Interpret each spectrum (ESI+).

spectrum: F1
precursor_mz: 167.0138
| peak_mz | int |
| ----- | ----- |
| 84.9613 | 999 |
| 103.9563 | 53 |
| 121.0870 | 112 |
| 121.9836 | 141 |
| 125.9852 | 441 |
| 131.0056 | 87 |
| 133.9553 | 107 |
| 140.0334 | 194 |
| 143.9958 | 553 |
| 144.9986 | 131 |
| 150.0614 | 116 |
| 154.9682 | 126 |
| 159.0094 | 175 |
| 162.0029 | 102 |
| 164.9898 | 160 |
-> Reads as manganese adduct ion (MnC6H10NO+). Confidence 0.63. Observed at 169 s.

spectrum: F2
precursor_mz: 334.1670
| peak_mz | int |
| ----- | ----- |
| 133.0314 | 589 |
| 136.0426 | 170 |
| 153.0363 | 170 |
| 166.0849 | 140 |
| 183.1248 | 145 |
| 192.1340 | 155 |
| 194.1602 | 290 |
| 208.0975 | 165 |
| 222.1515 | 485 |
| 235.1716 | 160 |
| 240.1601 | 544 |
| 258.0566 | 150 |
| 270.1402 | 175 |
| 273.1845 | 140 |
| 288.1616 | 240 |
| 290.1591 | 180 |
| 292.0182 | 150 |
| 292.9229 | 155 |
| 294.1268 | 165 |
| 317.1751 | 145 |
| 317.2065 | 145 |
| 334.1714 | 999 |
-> Tentative formulas, best first: C15H28NO5S+ (47% of fragment height). Mass differences fit CH2O2 to 288.1616. Observed at 175 s.

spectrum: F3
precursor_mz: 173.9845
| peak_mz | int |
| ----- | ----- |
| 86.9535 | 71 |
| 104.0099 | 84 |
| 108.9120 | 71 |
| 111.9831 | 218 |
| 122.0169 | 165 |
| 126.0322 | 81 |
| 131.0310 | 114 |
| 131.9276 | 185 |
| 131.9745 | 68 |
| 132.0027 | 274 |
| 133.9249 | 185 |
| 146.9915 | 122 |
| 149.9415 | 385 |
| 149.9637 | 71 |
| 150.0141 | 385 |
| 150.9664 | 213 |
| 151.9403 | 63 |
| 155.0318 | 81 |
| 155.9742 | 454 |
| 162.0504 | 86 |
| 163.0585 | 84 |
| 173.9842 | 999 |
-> Mass differences fit H2O to 155.9742, C2H2O to 131.9745. Observed at 192 s.

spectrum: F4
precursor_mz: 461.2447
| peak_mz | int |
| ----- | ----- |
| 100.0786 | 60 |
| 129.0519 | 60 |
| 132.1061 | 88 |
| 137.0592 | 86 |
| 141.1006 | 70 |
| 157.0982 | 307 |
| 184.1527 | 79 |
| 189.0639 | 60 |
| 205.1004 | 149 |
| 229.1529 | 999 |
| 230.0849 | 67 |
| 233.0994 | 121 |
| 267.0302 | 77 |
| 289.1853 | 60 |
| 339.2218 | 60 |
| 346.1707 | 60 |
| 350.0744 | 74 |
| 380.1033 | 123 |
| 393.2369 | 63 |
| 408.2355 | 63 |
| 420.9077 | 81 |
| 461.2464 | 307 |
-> Best ion formula, uncertain: C20H37N4O6S+. This scan alone may not settle the call. Observed at 186 s.

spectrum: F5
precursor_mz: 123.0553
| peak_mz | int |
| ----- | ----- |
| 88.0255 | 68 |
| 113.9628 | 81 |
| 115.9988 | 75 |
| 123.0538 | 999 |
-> Best ion formula, uncertain: C6H7N2O+. Observed at 193 s.

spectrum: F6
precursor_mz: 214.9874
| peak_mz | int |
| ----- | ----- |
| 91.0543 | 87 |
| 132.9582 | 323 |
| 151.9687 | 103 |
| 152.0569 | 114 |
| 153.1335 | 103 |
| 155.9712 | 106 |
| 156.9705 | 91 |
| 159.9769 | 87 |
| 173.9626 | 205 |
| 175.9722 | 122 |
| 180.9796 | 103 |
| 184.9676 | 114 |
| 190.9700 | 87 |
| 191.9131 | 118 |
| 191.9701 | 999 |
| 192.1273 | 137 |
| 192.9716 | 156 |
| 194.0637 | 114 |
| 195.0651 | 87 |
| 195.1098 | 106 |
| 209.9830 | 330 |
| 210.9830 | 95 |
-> Likely inorganic or metal-containing ion. Confidence 0.65. Observed at 181 s.

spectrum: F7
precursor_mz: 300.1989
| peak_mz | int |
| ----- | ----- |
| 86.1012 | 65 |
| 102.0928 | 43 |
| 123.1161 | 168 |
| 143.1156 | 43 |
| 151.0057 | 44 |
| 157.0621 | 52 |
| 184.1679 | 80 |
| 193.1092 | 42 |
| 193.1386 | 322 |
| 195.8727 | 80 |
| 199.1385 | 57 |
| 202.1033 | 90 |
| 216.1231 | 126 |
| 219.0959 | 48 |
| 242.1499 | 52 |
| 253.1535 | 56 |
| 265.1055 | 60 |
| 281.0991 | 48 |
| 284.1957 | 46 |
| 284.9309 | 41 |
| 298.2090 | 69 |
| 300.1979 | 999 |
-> Fragments with one fitting formula: 123.1161 C9H15+. Observed at 154 s.

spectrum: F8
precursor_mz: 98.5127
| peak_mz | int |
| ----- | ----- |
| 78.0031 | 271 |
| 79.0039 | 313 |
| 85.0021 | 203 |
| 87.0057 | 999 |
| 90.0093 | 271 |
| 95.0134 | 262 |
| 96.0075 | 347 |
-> Unknown. Observed at 175 s.

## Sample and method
Sample origin: Mus musculus
MS platform: maXis
Preparation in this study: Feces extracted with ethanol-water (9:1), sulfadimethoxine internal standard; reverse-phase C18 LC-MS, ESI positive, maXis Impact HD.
Sample metadata: antibiotics: none; method: reverse phase C18, ESI positive, maXis Impact HD; health: NASH, obesity, HCC; genotype: wild type; extract: ethanol-water (9:1); treatment: high-fat diet; time: 11 months; material: feces; strain: C57Bl/6
Project: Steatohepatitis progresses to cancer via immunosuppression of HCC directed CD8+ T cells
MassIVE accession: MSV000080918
